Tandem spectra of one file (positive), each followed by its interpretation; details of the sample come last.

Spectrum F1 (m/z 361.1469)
361.1463/1.000 C14H26NaO9+ (precursor) | 343.0924/0.228 | 329.0145/0.024 | 315.0973/0.026 | 287.1267/0.031 | 273.0940/0.035 C10H18NaO7+ (loss of C4H8O2) | 245.0631/0.313 C8H14NaO7+ | 227.0888/0.073 C9H16NaO5+ |
199.0578/0.125 C7H12NaO5+ | 157.0835/0.087 C6H14NaO3+
ID: Likely formula C14H26O9 ([M+Na]+, ion C14H26NaO9+). Estimated probability 0.84. Elutes at 4.9 min.

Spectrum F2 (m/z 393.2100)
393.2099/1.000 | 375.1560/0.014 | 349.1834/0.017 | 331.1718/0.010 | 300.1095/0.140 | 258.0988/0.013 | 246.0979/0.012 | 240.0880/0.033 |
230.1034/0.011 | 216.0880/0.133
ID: Best ion formula, uncertain: C16H34NaO9+. A better scan would help confirm this. Elutes at 5.0 min.

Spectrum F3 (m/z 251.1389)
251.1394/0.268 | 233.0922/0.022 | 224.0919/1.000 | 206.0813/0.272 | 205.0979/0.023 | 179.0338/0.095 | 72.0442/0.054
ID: Likely calcium adduct ion: CaC7H23N4O3+. Estimated probability 0.57. Elutes at 5.0 min.

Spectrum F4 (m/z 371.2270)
307.9930/0.061 | 303.1923/0.064 | 295.0748/0.066 | 185.1650/0.976 | 171.1487/0.063 | 151.0749/0.055 C9H11O2+ | 133.0860/0.474 C6H13O3+ | 122.0715/0.147 C8H10O+• |
89.0596/1.000 C4H9O2+ | 87.0439/0.054 C4H7O2+
ID: Best ion formula, uncertain: C16H35O9+. Estimated probability 0.81. Elutes at 5.0 min.

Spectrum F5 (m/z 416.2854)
370.9405/0.066 | 177.1119/0.103 C8H17O4+ | 133.0859/0.839 C6H13O3+ | 122.0710/0.063 | 117.0548/0.115 C5H9O3+ | 110.0718/0.043 | 107.0709/0.057 C4H11O3+ | 103.0391/0.090 C4H7O3+ |
89.0596/1.000 C4H9O2+ | 87.0442/0.048 C4H7O2+
ID: Likely formula C18H38O9 ([M+NH4]+, ion C18H42NO9+). Class: Organooxygen compounds. Estimated probability 0.78. Elutes at 5.1 min.
Chance of each structure for C18H38O9 [M+NH4]+: 3,6,9,12,15,18,21,24-octaoxahexacosan-1-ol, CCOCCOCCOCCOCCOCCOCCOCCOCCO 41% | other 59%

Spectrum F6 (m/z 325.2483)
258.1887/0.162 | 200.1840/0.076 | 132.1214/0.478 | 131.1178/1.000 C6H15N2O+ | 128.0787/0.111 | 127.0753/0.166 C7H11O2+ | 115.0945/0.345 | 114.0912/0.753 C6H12NO+ |
109.0651/0.068 C7H9O+ | 85.0646/0.070 C5H9O+
ID: Likely formula C18H32N2O3 ([M+H]+, ion C18H33N2O3+). Estimated probability 0.88. Elutes at 5.3 min.

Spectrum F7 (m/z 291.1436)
273.1237/0.301 | 246.1119/0.199 | 245.1291/0.363 | 228.1017/0.290 | 221.1045/0.195 | 185.0807/1.000 C9H13O4+ | 159.0651/0.463 C7H11O4+ | 115.0387/0.260 C5H7O3+ |
99.0073/0.499 C4H3O3+ | 69.0696/0.363 C5H9+
ID: Best ion formula, uncertain: C13H23O7+. Estimated probability 0.65. Elutes at 5.3 min.
Chance of each structure for C13H22O7 [M+H]+: 15-ethyl-1,4,7,10,13-pentaoxacyclohexadecane-14,16-dione, CCC1C(=O)OCCOCCOCCOCCOC1=O 34% | other 66%

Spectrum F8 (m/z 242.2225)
242.2228/1.000 C13H28N3O+ (precursor) | 224.1281/0.068 | 182.1174/0.033 | 160.1080/0.064 | 137.1325/0.087 C10H17+ | 106.0862/0.037 | 95.0853/0.058 C7H11+ | 88.0867/0.574 C3H10N3+ |
81.0697/0.245 C6H9+ | 69.0697/0.024 C5H9+
ID: Best ion formula, uncertain: C13H28N3O+. Estimated probability 0.78. Elutes at 5.3 min.

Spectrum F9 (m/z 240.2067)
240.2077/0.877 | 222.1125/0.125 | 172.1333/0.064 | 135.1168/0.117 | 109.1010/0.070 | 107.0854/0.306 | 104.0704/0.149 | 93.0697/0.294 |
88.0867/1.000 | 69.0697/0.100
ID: Small ions: 135.1168 C10H15+, 109.1010 C8H13+, 107.0854 C8H11+, 93.0697 C7H9+, 88.0867 C3H10N3+, 69.0697 C5H9+. Ranked ion formulas (unconfirmed): C13H26N3O+ (score 0.39, explains 73%). Elutes at 5.5 min.

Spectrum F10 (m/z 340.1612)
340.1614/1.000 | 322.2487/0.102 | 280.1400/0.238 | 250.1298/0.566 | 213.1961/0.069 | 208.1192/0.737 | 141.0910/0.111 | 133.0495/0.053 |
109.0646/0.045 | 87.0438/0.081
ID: Precursor loses C2H4O2 to 280.1400, C5H8O4 to 208.1192. Small ions: 141.0910 C8H13O2+, 133.0495 C5H9O4+, 109.0646 C7H9O+, 87.0438 C4H7O2+. Elutes at 5.6 min.

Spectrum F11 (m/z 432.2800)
177.1119/0.099 C8H17O4+ | 133.0859/0.725 C6H13O3+ | 130.0859/0.023 | 122.0713/0.022 | 107.0702/0.067 C4H11O3+ | 89.0595/1.000 C4H9O2+ | 87.0440/0.055 C4H7O2+
ID: Likely Nonaethylene glycol, OCCOCCOCCOCCOCCOCCOCCOCCOCCO (C18H38O10, [M+NH4]+). Class: Organooxygen compounds. Estimated probability 0.86. Elutes at 5.6 min.
Chance of each structure for C18H38O10 [M+NH4]+: Nonaethylene glycol, OCCOCCOCCOCCOCCOCCOCCOCCOCCO 86% | other 14%

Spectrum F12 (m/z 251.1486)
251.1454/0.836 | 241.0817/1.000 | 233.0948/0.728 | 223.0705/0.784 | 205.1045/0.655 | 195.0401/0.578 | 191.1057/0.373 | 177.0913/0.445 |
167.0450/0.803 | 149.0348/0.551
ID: The ion is C11H23O6+. A better scan would help confirm this. Elutes at 5.7 min.

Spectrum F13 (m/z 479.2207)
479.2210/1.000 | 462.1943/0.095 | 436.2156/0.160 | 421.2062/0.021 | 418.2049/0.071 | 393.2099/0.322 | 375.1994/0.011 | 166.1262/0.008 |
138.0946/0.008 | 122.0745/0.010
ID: Precursor loses NH3 to 462.1943, HNCO to 436.2156. Ranked ion formulas (unconfirmed): C24H35N2O6S+ (score 0.81, explains 82%). The first would be C24H31NO6S as [M+NH4]+. Under C24H35N2O6S+: assigned ions: 462.1943 C24H32NO6S+, 436.2156 C23H34NO5S+, 418.2049 C23H32NO4S+, 393.2099 C22H33O4S+. Elutes at 5.9 min.

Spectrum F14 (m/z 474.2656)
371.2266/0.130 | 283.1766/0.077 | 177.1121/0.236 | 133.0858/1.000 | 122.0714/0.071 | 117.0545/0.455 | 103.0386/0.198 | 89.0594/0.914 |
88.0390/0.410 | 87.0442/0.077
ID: Small ions: 133.0858 C6H13O3+, 122.0714 C6H8N3+, 117.0545 C5H9O3+, 103.0386 C4H7O3+, 89.0594 C4H9O2+, 88.0390 C3H6NO2+, 87.0442 C4H7O2+. Possible markers: 133.0858 (polyethylene glycol unit), 89.0594 (polyethylene glycol unit). Elutes at 5.9 min.

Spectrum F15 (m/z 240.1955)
222.1123/0.084 | 172.1333/0.446 C9H18NO2+ (loss of C5H8) | 170.1176/0.121 C9H16NO2+ (loss of C5H10) | 153.1275/0.066 C10H17O+ (loss of C4H9NO) | 116.0705/0.094 C5H10NO2+ | 104.0704/1.000 C4H10NO2+ | 98.0599/0.070 C5H8NO+ | 87.0439/0.189 C4H7O2+ |
86.0599/0.112 C4H8NO+ | 69.0697/0.563 C5H9+
ID: Likely formula C14H25NO2 ([M+H]+, ion C14H26NO2+). Estimated probability 0.85. Elutes at 5.9 min.
Chance of each structure for C14H25NO2 [M+H]+: CC(C)=CCN(CC=C(C)C)CCCC(=O)O (in silico) 11% | other 89%

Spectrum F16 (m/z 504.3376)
177.1127/0.085 C8H17O4+ | 133.0859/0.676 C6H13O3+ | 131.0710/0.037 | 124.0874/0.046 | 123.0793/0.051 | 122.0711/0.078 | 107.0699/0.064 C4H11O3+ | 103.0388/0.132 C4H7O3+ |
89.0595/1.000 C4H9O2+ | 87.0439/0.081 C4H7O2+
ID: Likely formula C22H46O11 ([M+NH4]+, ion C22H50NO11+). Estimated probability 0.85. Elutes at 6.1 min.
Chance of each structure for C22H46O11 [M+NH4]+: CCOCCOCCOCCOCCOCCOCCOCCOCCOCCOCCO 10% | OCCOCCOCCOCCOCCCCOCCOCCOCCOCCOCCO 7% | other 83%

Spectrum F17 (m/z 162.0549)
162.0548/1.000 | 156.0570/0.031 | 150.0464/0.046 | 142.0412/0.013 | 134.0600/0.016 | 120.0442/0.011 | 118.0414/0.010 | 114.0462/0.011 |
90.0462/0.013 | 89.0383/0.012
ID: The ion is C9H8NO2+. Elutes at 6.2 min.

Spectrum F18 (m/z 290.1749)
290.1753/1.000 C17H24NO3+ (precursor) | 246.1490/0.008 C15H20NO2+ (loss of C2H4O) | 222.1082/0.011 | 221.1048/0.104 C12H15NO3+•
ID: Best ion formula, uncertain: C17H24NO3+. Estimated probability 0.83. Elutes at 6.3 min.

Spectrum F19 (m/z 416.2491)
416.2466/0.099 C17H38NO10+ (precursor) | 177.1117/0.020 | 161.0810/0.040 | 133.0861/0.157 C6H13O3+ | 117.0546/1.000 C5H9O3+ | 89.0596/0.263 C4H9O2+ | 87.0439/0.029 | 59.0490/0.059 C3H7O+
ID: Likely COC(=O)COCCOCCOCCOCCOCCOCCOCCO (C17H34O10, [M+NH4]+). Class: Carboxylic acids and derivatives. Estimated probability 0.70. Elutes at 6.4 min.
Chance of each structure for C17H34O10 [M+NH4]+: COC(=O)COCCOCCOCCOCCOCCOCCOCCO 70% | O=C(O)CCOCCOCCOCCOCCOCCOCCOCCO 4% | other 26%

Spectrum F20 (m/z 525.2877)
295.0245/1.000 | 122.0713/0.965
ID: Best ion formula, uncertain: C22H46NaO12+. A better scan would help confirm this. Elutes at 6.5 min.

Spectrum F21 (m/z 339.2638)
271.2014/0.244 C14H27N2O3+ (loss of C5H8) | 173.0378/0.289 | 143.1177/0.616 C7H15N2O+ | 141.0909/1.000 C8H13O2+ | 131.1177/0.304 C6H15N2O+ | 114.0911/0.342 C6H12NO+ | 109.0645/0.341 C7H9O+ | 99.0802/0.172 C6H11O+ |
84.0805/0.134 C5H10N+ | 81.0696/0.233 C6H9+
ID: Likely formula C19H34N2O3 ([M+H]+, ion C19H35N2O3+). Estimated probability 0.85. Elutes at 6.5 min.

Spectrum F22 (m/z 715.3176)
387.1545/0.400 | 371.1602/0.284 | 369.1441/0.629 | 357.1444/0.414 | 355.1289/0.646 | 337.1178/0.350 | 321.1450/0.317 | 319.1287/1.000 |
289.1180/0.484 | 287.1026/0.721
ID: Ranked ion formulas (unconfirmed): C35H47N4O12+ (score 0.13, explains 100%). Elutes at 6.6 min.

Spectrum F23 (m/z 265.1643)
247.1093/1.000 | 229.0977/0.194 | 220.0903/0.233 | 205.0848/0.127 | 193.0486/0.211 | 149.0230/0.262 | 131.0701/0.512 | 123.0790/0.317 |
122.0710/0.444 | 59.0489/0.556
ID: Likely formula C12H24O6 ([M+H]+, ion C12H25O6+). Elutes at 6.7 min.

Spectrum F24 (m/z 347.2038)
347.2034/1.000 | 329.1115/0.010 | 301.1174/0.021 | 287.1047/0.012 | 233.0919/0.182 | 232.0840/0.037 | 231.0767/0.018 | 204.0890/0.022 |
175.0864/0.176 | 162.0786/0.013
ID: The ion is C15H32NaO7+. This ion alone may not settle the call. Elutes at 6.7 min.

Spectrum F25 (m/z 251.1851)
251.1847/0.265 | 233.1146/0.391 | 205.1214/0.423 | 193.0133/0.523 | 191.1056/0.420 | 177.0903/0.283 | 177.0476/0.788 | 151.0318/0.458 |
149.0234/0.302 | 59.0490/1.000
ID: The ion is C12H27O5+. A better scan would help confirm this. Elutes at 6.7 min.

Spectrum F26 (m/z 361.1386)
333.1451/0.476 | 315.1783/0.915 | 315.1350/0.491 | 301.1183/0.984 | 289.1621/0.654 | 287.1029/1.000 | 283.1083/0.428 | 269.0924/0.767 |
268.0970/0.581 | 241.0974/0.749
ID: Precursor loses C2H4O2 to 301.1183. Elutes at 6.9 min.

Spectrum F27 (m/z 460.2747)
460.2708/0.074 C19H42NO11+ (precursor) | 303.1325/0.049 | 294.0553/0.047 | 161.0805/0.050 C7H13O4+ | 133.0857/0.166 C6H13O3+ | 131.0709/0.023 | 117.0544/1.000 C5H9O3+ | 89.0594/0.283 C4H9O2+ |
87.0439/0.050 C4H7O2+ | 59.0489/0.064 C3H7O+
ID: Likely COC(=O)COCCOCCOCCOCCOCCOCCOCCOCCO (C19H38O11, [M+NH4]+). Estimated probability 0.73. Elutes at 6.9 min.
Chance of each structure for C19H38O11 [M+NH4]+: COC(=O)COCCOCCOCCOCCOCCOCCOCCOCCO 73% | O=C(O)CCOCCOCCOCCOCCOCCOCCOCCOCCO 5% | other 22%

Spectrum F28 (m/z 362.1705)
302.1496/0.765 C16H20N3O3+ (loss of C2H4O2) | 284.1388/0.146 C16H18N3O2+ (loss of C2H6O3) | 259.0946/0.108 C13H13N3O3+• | 258.1598/0.176 C15H20N3O+ | 241.1334/0.244 C15H17N2O+ | 213.1386/0.077 C14H17N2+ | 183.0762/0.128 C8H11N2O3+ | 180.1017/1.000 C10H14NO2+ |
151.0501/0.099 C7H7N2O2+ | 136.1119/0.126 C9H14N+
ID: Best ion formula, uncertain: C18H24N3O5+. Estimated probability 0.64. Elutes at 7.3 min.

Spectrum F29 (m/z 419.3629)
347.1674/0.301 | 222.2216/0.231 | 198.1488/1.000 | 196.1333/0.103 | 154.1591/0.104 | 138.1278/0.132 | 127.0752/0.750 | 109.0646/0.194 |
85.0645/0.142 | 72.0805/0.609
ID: Ranked ion formulas (unconfirmed): C26H47N2O2+ (score 0.75, explains 86%). The first would be C26H46N2O2 as [M+H]+. Under C26H47N2O2+: fragments: 222.2216 C15H28N+, 198.1488 C11H20NO2+, 196.1333 C11H18NO2+, 154.1591 C10H20N+, 138.1278 C9H16N+, 127.0752 C7H11O2+, 109.0646 C7H9O+, 85.0645 C5H9O+, 72.0805 C4H10N+. Elutes at 7.3 min.

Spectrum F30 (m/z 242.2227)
242.2228/1.000 C13H28N3O+ (precursor) | 214.0872/0.024 | 210.1965/0.103 C12H24N3+ (loss of CH4O) | 137.1325/0.246 C10H17+ | 95.0854/0.147 C7H11+ | 81.0697/0.588 C6H9+ | 79.0542/0.020 | 74.0711/0.731 |
57.0445/0.032 C2H5N2+
ID: Likely formula C13H27N3O ([M+H]+, ion C13H28N3O+). Estimated probability 0.78. Elutes at 7.5 min.

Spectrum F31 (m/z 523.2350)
523.2348/1.000 C21H40NaO13+ (precursor) | 466.2341/0.033 | 465.2306/0.410 C19H38NaO11+ (loss of C2H2O2) | 465.1754/0.020 | 465.1476/0.014 | 421.2119/0.011 | 345.1545/0.008 | 122.0711/0.015
ID: Best ion formula, uncertain: C21H40NaO13+. Estimated probability 0.50. Elutes at 7.5 min.
Chance of each structure for C21H40O13 [M+Na]+: COC(=O)COCCOCCOCCOCCOCCOCCOCCOCCOCC(=O)O 46% | other 54%

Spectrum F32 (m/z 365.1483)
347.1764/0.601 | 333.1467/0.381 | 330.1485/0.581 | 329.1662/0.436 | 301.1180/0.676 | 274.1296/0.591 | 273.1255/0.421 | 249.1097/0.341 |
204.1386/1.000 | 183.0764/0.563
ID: Best ion formula, uncertain: C12H31O8P2+. This ion alone may not settle the call. Elutes at 7.6 min.

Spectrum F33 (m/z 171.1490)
171.1492/1.000 C9H19N2O+ (precursor) | 156.0933/0.013 | 143.0855/0.013 | 89.0708/0.384 C3H9N2O+ (loss of C6H10) | 83.0854/0.059 C6H11+ (loss of C3H8N2O) | 72.0442/0.171 C3H6NO+ (loss of C6H13N)
ID: Likely formula C9H18N2O ([M+H]+, ion C9H19N2O+). Estimated probability 0.90. Elutes at 7.6 min.
Chance of each structure for C9H18N2O [M+H]+: 3-Cyclohexyl-1,1-dimethylurea, CN(C)C(=O)NC1CCCCC1 28% | other 72%

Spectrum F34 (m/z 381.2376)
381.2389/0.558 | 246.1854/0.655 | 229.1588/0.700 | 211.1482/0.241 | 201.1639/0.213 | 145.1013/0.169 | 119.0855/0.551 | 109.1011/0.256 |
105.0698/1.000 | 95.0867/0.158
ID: Ranked ion formulas (unconfirmed): C20H33N2O5+ (score 0.85, explains 87%). The first would be C20H32N2O5 as [M+H]+. Under C20H33N2O5+: fragments: 246.1854 C16H24NO+, 229.1588 C16H21O+, 201.1639 C15H21+, 145.1013 C11H13+, 119.0855 C9H11+, 109.1011 C8H13+, 105.0698 C8H9+. Elutes at 7.7 min.

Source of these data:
Source given for the study: environmental samples
Mass spectrometer: Q Exactive
Preparation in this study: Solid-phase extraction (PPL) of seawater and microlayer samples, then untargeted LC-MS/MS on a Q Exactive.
Extract: solid-phase extraction (PPL)
Setting: seaspray mesocosm
Material: total organic matter
Study: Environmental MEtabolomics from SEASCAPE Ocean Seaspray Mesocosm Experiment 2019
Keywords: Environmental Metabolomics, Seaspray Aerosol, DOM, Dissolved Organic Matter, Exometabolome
